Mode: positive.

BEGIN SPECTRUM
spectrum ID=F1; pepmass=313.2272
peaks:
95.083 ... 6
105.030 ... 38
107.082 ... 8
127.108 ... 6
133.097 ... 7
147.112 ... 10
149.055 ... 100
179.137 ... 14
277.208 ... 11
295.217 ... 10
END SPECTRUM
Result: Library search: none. No confident formula. Mass differences fit H2O to 295.217, 2 H2O to 277.208. Retention time: 354 s.

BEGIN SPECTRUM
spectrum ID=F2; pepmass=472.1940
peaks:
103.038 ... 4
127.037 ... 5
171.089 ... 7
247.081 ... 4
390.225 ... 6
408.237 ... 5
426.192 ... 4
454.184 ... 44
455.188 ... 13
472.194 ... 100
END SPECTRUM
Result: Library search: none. Formula candidates: C21H34N3O5S2+ (score 0.14, explains 97%). Mass differences fit H2O to 454.184. Small ions: 103.038 C4H7O3+. Retention time: 195 s.

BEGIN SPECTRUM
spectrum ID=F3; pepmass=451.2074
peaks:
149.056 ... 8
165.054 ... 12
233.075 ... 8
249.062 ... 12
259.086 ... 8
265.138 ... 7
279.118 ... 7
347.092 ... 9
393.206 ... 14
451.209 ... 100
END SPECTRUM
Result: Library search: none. Formula candidates: C22H31N2O8+ (score 0.08, explains 94%). Retention time: 182 s.

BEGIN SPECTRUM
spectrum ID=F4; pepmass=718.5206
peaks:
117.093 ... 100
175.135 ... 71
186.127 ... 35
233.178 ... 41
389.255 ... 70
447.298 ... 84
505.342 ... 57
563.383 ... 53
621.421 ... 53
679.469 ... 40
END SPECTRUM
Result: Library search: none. No confident formula. Small ions: 117.093 C6H13O2+. Retention time: 551 s.

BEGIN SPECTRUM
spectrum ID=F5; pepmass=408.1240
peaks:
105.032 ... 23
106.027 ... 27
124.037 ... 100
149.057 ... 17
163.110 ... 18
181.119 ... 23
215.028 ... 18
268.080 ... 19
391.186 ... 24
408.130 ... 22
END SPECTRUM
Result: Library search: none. Formula candidates: C18H22N3O6S+ (score 0.32, explains 93%). Retention time: 168 s.

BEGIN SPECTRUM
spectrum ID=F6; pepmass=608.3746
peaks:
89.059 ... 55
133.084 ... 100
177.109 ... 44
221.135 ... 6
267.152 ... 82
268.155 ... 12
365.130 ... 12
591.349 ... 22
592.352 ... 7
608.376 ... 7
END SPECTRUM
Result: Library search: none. No confident formula. Mass differences fit NH3 to 591.349. Small ions: 89.059 C4H9O2+. Retention time: 204 s.

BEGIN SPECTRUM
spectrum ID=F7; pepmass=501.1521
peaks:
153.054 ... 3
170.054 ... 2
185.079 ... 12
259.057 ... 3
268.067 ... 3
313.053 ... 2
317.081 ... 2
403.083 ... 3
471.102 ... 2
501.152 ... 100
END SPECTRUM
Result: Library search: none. No confident formula. Small ions: 170.054 C6H8N3O3+. Retention time: 151 s.

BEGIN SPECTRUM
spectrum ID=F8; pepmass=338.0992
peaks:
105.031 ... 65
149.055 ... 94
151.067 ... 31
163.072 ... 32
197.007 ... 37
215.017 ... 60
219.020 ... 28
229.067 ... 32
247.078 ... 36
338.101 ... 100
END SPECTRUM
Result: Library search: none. Formula candidates: C15H17FN3O3S+ (score 0.89, explains 83%). If right, neutral C15H16FN3O3S, [M+H]+. Assuming C15H17FN3O3S+: assigned ions: 163.072 C6H12FN2S+, 151.067 C8H8FN2+, 149.055 C5H10FN2S+, 105.031 C2H5N2O3+. Retention time: 302 s.

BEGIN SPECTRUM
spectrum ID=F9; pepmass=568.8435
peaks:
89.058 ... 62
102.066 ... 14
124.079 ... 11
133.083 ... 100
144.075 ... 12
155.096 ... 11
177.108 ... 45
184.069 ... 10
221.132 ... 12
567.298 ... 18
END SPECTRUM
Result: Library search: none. No confident formula. Small ions: 144.075 C5H10N3O2+, 89.058 C4H9O2+. Retention time: 242 s.

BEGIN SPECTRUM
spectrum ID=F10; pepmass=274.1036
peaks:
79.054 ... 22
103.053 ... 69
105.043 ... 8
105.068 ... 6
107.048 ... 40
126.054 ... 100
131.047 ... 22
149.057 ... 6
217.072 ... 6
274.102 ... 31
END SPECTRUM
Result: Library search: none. Formula candidates: C10H16N3O6+ (score 0.23, explains 90%). Retention time: 184 s.

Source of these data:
Organism: Homo sapiens
Instrument: maXis
Preparation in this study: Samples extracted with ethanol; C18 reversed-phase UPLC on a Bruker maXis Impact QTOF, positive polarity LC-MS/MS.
Material: oral cavity swab
Method: C18 RP-UPLC maXis Impact positive mode
Clinical group: healthy late preterm infant
Accession: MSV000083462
